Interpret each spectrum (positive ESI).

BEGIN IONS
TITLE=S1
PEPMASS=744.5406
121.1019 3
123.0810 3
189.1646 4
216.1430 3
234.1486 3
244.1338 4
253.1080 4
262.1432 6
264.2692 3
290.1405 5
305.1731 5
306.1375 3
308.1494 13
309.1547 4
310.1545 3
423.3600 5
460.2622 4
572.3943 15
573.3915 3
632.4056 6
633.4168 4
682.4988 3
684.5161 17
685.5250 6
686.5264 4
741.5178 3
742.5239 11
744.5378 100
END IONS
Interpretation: By mass alone: 123.0810 C8H11O+. No confident formula. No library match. tR 562 s.

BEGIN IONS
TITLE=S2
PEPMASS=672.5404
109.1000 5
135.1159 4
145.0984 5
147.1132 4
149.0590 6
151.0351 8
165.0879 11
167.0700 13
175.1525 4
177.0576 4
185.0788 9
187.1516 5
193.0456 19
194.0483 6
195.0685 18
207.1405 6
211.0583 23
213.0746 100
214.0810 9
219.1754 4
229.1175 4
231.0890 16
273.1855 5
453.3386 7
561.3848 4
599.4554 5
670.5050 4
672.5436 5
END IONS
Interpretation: Best ion formula, uncertain: C38H74NO8+. This scan alone may not settle the call. Estimated probability 0.70. tR 561 s.
Peak formulas, by exact mass: 135.1159 C10H15+; 149.0590 C9H9O2+; 167.0700 C9H11O3+; 195.0685 C13H9NO+•; 213.0746 C10H13O5+; 231.0890 C13H13NO3+•; 273.1855 C18H25O2+; 672.5436 C38H74NO8+ precursor

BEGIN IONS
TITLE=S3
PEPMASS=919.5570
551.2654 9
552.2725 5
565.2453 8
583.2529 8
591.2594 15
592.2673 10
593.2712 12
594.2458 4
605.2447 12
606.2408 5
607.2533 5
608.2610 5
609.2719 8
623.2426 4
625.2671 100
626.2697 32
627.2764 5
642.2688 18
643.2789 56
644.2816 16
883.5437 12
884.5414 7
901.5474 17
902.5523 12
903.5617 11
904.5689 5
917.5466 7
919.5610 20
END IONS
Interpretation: Likely formula C55H74N4O8 ([M+H]+, ion C55H75N4O8+). This scan alone may not settle the call. Estimated probability 0.72. tR 563 s.
Peak formulas, by exact mass: 565.2453 C33H33N4O5+; 583.2529 C33H35N4O6+; 591.2594 C35H35N4O5+; 593.2712 C32H39N3O8+•; 594.2458 C36H36NO7+; 607.2533 C35H35N4O6+; 608.2610 C37H38NO7+; 609.2719 C35H37N4O6+; 625.2671 C35H37N4O7+; 642.2688 C35H38N4O8+•; 643.2789 C35H39N4O8+; 901.5474 C55H73N4O7+ (loss of H2O); 902.5523 C55H74N4O7+•; 919.5610 C55H75N4O8+ precursor

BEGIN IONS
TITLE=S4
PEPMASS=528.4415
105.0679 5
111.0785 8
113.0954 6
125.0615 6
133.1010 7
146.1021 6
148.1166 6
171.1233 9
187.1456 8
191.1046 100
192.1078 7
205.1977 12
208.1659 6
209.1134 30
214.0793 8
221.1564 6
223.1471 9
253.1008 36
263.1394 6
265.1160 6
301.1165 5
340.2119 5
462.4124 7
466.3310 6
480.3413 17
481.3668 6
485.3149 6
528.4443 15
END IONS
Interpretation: By mass alone: 171.1233 C7H15N4O+. No confident formula. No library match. tR 550 s.

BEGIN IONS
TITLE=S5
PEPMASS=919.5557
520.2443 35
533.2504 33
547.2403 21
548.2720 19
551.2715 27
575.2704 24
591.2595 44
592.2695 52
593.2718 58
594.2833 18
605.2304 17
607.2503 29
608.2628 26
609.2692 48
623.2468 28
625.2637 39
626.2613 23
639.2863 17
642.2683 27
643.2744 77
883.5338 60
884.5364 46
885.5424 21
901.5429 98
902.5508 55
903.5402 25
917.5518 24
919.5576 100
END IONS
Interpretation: Likely formula C55H74N4O8 ([M+H]+, ion C55H75N4O8+). Estimated probability 0.76. tR 567 s.
Peak formulas, by exact mass: 520.2443 C29H34N3O6+; 533.2504 C32H37O7+; 591.2595 C35H35N4O5+; 592.2695 C37H38NO6+; 593.2718 C32H39N3O8+•; 605.2304 C36H33N2O7+; 608.2628 C37H38NO7+; 609.2692 C35H37N4O6+; 623.2468 C35H35N4O7+; 625.2637 C35H37N4O7+; 626.2613 C36H38N2O8+•; 642.2683 C35H38N4O8+•; 643.2744 C35H39N4O8+; 883.5338 C55H71N4O6+ (loss of 2 H2O); 901.5429 C55H73N4O7+ (loss of H2O); 902.5508 C55H74N4O7+•; 903.5402 C55H73N3O8+•

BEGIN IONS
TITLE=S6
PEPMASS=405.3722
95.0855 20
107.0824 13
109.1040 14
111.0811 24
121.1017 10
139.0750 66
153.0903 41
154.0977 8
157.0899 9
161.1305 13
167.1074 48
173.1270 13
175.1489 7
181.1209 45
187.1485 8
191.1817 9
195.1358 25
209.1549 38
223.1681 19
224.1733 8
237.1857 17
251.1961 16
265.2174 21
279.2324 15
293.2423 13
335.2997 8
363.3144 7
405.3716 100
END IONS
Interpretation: Best ion formula, uncertain: C27H49O2+. This scan alone may not settle the call. Estimated probability 0.72. tR 561 s.
Peak formulas, by exact mass: 95.0855 C7H11+; 111.0811 C7H11O+; 139.0750 C8H11O2+; 153.0903 C9H13O2+; 167.1074 C10H15O2+; 175.1489 C13H19+; 187.1485 C14H19+; 223.1681 C14H23O2+; 237.1857 C15H25O2+; 279.2324 C18H31O2+; 405.3716 C27H49O2+ precursor

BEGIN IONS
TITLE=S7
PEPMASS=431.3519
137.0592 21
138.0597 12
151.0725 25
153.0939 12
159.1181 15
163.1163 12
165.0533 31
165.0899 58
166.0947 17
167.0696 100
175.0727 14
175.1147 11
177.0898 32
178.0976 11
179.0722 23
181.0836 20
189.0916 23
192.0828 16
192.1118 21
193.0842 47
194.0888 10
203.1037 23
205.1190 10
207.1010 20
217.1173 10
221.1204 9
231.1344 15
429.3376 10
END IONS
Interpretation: Best ion formula, uncertain: C28H47O3+. This scan alone may not settle the call. tR 554 s.

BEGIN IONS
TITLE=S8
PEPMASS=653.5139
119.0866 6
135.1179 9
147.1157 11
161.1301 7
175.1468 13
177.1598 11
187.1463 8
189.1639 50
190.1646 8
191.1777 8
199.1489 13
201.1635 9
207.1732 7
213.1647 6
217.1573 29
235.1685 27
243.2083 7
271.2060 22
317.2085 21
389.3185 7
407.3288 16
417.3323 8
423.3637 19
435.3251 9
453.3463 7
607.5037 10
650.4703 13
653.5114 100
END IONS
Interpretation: Likely formula C42H68O5 ([M+H]+, ion C42H69O5+). This scan alone may not settle the call. Estimated probability 0.71. tR 558 s.
Structure candidates for C42H68O5 [M+H]+, most likely first: CCCCCCCCCCCC(=O)OC1CCC2(C)C(CCC3(C)C2C(=O)C=C2C4CC(C)(C(=O)O)CCC4(C)CCC23C)C1(C)C, p=0.27; C=C(C)C12CC(OC(=O)CCCCCCCCCCC)C3(CCC4(C)C(CCC5C6(C)CCC(O)C(C)(C)C6CCC54C)C13)C(=O)O2, p=0.05; CCCCCCCCCCCC(=O)OC(=O)C1(C)CCC2(C)CCC3(C)C(=CC(=O)C4C5(C)CCC(O)C(C)(C)C5CCC43C)C2C1, p=0.03; not listed, p=0.65
Peak formulas, by exact mass: 189.1639 C14H21+; 199.1489 C15H19+; 201.1635 C15H21+; 207.1732 C14H23O+; 235.1685 C15H23O2+; 271.2060 C19H27O+; 389.3185 C29H41+; 407.3288 C29H43O+; 423.3637 C30H47O+; 435.3251 C30H43O2+; 653.5114 C42H69O5+ precursor

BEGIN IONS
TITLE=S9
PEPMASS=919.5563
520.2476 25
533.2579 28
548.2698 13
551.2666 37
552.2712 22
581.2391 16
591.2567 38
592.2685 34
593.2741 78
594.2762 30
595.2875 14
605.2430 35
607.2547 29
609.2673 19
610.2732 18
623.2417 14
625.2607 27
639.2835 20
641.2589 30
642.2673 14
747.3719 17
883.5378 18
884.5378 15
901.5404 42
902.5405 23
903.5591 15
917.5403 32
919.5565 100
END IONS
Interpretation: Likely formula C55H74N4O8 ([M+H]+, ion C55H75N4O8+). This scan alone may not settle the call. Estimated probability 0.72. tR 565 s.
Peak formulas, by exact mass: 520.2476 C34H34NO4+; 533.2579 C26H37N4O8+; 551.2666 C33H35N4O4+; 581.2391 C33H33N4O6+; 592.2685 C37H38NO6+; 593.2741 C35H37N4O5+; 595.2875 C32H41N3O8+•; 605.2430 C37H35NO7+•; 607.2547 C35H35N4O6+; 609.2673 C35H37N4O6+; 639.2835 C36H39N4O7+; 641.2589 C35H37N4O8+; 642.2673 C35H38N4O8+•; 747.3719 C44H51N4O7+; 883.5378 C55H71N4O6+ (loss of 2 H2O); 919.5565 C55H75N4O8+ precursor

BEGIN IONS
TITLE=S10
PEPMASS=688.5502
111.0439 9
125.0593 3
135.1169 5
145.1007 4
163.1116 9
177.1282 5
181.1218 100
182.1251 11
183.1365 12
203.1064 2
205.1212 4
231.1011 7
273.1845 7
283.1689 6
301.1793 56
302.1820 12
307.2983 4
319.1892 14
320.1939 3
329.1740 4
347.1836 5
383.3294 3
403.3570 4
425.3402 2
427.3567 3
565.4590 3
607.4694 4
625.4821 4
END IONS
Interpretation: Best ion formula, uncertain: C42H74NO6+. This scan alone may not settle the call. Estimated probability 0.80. tR 554 s.
Peak formulas, by exact mass: 111.0439 C6H7O2+; 135.1169 C10H15+; 163.1116 C11H15O+; 177.1282 C12H17O+; 181.1218 C11H17O2+; 231.1011 C14H15O3+; 273.1845 C18H25O2+; 283.1689 C19H23O2+; 301.1793 C19H25O3+; 319.1892 C19H27O4+; 347.1836 C20H27O5+; 403.3570 C27H47O2+; 625.4821 C40H65O5+ (loss of C2H9NO)

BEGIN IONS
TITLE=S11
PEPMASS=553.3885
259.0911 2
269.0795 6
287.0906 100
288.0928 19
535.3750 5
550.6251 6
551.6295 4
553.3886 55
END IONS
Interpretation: Likely formula C35H52O5 ([M+H]+, ion C35H53O5+). Likely class: Prenol lipids. Estimated probability 0.89. tR 548 s.
Peak formulas, by exact mass: 269.0795 C16H13O4+; 287.0906 C16H15O5+; 535.3750 C35H51O4+ (loss of H2O); 553.3886 C35H53O5+ precursor

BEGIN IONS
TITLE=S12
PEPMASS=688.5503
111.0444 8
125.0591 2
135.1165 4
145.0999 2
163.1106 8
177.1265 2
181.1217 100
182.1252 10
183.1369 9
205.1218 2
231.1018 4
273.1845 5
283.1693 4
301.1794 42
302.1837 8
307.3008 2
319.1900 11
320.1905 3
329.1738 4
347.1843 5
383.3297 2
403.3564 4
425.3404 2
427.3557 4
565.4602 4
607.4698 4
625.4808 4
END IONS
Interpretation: Best ion formula, uncertain: C42H74NO6+. This scan alone may not settle the call. Estimated probability 0.78. tR 553 s.
Peak formulas, by exact mass: 111.0444 C6H7O2+; 135.1165 C10H15+; 163.1106 C11H15O+; 181.1217 C11H17O2+; 183.1369 C11H19O2+; 231.1018 C14H15O3+; 273.1845 C18H25O2+; 301.1794 C19H25O3+; 319.1900 C19H27O4+; 329.1738 C20H25O4+; 347.1843 C20H27O5+; 403.3564 C27H47O2+; 427.3557 C29H47O2+; 625.4808 C40H65O5+ (loss of C2H9NO)

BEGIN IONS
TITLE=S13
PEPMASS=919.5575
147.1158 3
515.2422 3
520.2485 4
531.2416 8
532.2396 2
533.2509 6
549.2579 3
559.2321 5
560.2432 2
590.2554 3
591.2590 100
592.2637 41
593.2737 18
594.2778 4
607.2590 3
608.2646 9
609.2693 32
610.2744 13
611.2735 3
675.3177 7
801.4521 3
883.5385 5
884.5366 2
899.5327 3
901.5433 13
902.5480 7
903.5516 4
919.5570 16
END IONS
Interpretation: Best ion formula, uncertain: C55H75N4O8+. Estimated probability 0.58. tR 542 s.
Peak formulas, by exact mass: 520.2485 C34H34NO4+; 533.2509 C32H37O7+; 591.2590 C35H35N4O5+; 593.2737 C35H37N4O5+; 608.2646 C37H38NO7+; 609.2693 C35H37N4O6+; 675.3177 C40H43N4O6+; 883.5385 C55H71N4O6+ (loss of 2 H2O); 901.5433 C55H73N4O7+ (loss of H2O); 919.5570 C55H75N4O8+ precursor

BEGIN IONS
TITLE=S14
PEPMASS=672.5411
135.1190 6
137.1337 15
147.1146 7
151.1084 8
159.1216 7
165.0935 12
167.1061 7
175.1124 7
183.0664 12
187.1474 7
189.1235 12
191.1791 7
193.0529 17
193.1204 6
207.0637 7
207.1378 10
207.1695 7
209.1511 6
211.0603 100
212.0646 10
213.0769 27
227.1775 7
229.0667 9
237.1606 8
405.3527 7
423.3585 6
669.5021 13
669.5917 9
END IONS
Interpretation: Best ion formula, uncertain: C38H74NO8+. This scan alone may not settle the call. tR 562 s.

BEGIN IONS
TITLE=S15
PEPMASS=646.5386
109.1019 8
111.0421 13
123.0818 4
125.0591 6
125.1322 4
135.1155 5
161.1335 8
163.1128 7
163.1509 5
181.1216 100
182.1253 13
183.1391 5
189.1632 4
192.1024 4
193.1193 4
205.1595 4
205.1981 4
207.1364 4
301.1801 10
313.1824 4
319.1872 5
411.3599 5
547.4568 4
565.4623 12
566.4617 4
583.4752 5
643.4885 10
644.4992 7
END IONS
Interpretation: Best ion formula, uncertain: C40H72NO5+. Estimated probability 0.51. tR 541 s.
Peak formulas, by exact mass: 109.1019 C8H13+; 125.0591 C7H9O2+; 181.1216 C11H17O2+; 301.1801 C19H25O3+; 411.3599 C29H47O+; 565.4623 C38H61O3+ (loss of C2H11NO2)

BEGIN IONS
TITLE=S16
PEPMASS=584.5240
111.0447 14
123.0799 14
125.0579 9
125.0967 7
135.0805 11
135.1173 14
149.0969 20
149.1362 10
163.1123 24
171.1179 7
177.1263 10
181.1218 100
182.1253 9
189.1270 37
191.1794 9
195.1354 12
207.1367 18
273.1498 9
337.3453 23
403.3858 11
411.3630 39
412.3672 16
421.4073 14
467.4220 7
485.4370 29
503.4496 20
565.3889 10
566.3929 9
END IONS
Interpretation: Likely formula C35H66O5 ([M+NH4]+, ion C35H70NO5+). This scan alone may not settle the call. Estimated probability 0.73. tR 542 s.
Peak formulas, by exact mass: 111.0447 C6H7O2+; 123.0799 C8H11O+; 125.0967 C8H13O+; 135.0805 C9H11O+; 135.1173 C10H15+; 149.0969 C10H13O+; 163.1123 C11H15O+; 177.1263 C12H17O+; 181.1218 C11H17O2+; 189.1270 C13H17O+; 191.1794 C14H23+; 207.1367 C13H19O2+; 337.3453 C23H45O+; 467.4220 C33H55O+; 485.4370 C33H57O2+ (loss of C2H13NO3)

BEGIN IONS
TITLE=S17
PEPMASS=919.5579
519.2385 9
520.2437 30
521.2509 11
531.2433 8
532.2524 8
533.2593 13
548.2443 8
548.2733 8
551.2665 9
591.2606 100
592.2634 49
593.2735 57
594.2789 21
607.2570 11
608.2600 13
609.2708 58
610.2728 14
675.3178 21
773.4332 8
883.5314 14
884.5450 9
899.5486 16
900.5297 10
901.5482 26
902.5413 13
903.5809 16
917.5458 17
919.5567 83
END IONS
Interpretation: Best ion formula, uncertain: C55H75N4O8+. Estimated probability 0.58. tR 549 s.
Peak formulas, by exact mass: 520.2437 C29H34N3O6+; 521.2509 C31H37O7+; 531.2433 C26H35N4O8+; 533.2593 C26H37N4O8+; 548.2443 C35H34NO5+; 548.2733 C31H38N3O6+; 551.2665 C33H35N4O4+; 591.2606 C35H35N4O5+; 593.2735 C35H37N4O5+; 607.2570 C35H35N4O6+; 608.2600 C35H36N4O6+•; 609.2708 C35H37N4O6+; 675.3178 C40H43N4O6+; 773.4332 C52H57N2O4+; 883.5314 C55H71N4O6+ (loss of 2 H2O); 901.5482 C55H73N4O7+ (loss of H2O); 919.5567 C55H75N4O8+ precursor

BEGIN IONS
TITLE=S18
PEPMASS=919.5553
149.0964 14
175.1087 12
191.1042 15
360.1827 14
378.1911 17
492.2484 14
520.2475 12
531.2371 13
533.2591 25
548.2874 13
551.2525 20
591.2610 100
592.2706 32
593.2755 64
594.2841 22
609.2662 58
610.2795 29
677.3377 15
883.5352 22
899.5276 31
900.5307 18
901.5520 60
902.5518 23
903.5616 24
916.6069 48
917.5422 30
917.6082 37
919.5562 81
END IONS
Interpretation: Likely formula C55H74N4O8 ([M+H]+, ion C55H75N4O8+). This scan alone may not settle the call. Estimated probability 0.70. tR 550 s.
Peak formulas, by exact mass: 149.0964 C10H13O+; 191.1042 C10H13N3O+•; 360.1827 C23H24N2O2+•; 378.1911 C20H28NO6+; 492.2484 C28H34N3O5+; 520.2475 C34H34NO4+; 533.2591 C26H37N4O8+; 551.2525 C34H35N2O5+; 591.2610 C35H35N4O5+; 592.2706 C37H38NO6+; 593.2755 C35H37N4O5+; 594.2841 C37H40NO6+; 610.2795 C37H40NO7+; 677.3377 C42H47NO7+•; 883.5352 C55H71N4O6+ (loss of 2 H2O); 902.5518 C55H74N4O7+•; 919.5562 C55H75N4O8+ precursor

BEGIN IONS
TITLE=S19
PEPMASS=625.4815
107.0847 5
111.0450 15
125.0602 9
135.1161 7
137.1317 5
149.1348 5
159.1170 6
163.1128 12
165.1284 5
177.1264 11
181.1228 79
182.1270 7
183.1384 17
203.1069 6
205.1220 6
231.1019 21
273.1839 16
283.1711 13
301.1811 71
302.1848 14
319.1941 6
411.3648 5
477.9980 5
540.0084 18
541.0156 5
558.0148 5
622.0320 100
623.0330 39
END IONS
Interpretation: By mass alone: 159.1170 C12H15+, 135.1161 C10H15+, 125.0602 C7H9O2+. No confident formula. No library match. tR 555 s.

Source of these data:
Organism: Atta texana
Acquired on: maXis
Extract: dichloromethane-methanol (2:1)
Setting: fungus garden layer C
Method: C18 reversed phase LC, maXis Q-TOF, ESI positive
Material: fungus garden
Project: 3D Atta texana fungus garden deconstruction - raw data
Tags: Atta texana, Fungus-growing Atta texana
